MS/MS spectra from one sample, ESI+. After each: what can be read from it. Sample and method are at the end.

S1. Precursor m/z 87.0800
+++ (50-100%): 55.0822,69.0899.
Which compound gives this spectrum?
Ion formula C5H11O+; adduct and structure open. A better scan would help confirm this. Some main peaks are unassigned, so the spectrum may be mixed. Elutes at 843 s.

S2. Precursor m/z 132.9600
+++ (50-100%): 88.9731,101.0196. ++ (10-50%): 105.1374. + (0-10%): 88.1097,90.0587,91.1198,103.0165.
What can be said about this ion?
Likely inorganic or metal-containing ion. A better scan would help confirm this. Elutes at 841 s.

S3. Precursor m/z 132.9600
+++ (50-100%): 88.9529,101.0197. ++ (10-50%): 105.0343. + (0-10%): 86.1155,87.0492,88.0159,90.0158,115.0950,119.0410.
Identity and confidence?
Likely inorganic or metal-containing ion. A better scan would help confirm this. Elutes at 843 s.

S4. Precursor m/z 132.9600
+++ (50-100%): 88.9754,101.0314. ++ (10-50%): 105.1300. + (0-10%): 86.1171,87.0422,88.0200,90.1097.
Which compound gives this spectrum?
Likely inorganic or metal-containing ion. A better scan would help confirm this. Elutes at 839 s.

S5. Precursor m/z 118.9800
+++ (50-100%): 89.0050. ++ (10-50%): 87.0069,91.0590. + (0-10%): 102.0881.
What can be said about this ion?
Likely inorganic or metal-containing ion. A better scan would help confirm this. Elutes at 843 s.

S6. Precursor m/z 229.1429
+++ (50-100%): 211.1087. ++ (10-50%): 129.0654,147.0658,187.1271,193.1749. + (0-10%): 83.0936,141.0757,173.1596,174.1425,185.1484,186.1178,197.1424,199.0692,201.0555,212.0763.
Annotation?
Ion formula C12H21O4+; adduct and structure open. A better scan would help confirm this. Some main peaks are unassigned, so the spectrum may be mixed. Elutes at 840 s.

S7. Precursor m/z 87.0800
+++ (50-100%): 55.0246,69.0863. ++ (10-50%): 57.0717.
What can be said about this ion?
Ion formula C5H11O+; adduct and structure open. A better scan would help confirm this. Some main peaks are unassigned, so the spectrum may be mixed. Elutes at 841 s.

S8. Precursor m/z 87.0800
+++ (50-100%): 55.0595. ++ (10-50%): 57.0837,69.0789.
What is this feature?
Tentative composition C5H11O+. A better scan would help confirm this. Some main peaks are unassigned, so the spectrum may be mixed. Elutes at 840 s.

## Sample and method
Organism: Homo sapiens
Mass spectrometer: LTQ Orbitrap Velos (Thermo Scientific)
Preparation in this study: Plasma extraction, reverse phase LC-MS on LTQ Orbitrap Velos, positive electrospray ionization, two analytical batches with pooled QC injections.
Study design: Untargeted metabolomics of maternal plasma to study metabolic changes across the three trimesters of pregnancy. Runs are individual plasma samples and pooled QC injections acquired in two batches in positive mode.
Material: maternal plasma
Data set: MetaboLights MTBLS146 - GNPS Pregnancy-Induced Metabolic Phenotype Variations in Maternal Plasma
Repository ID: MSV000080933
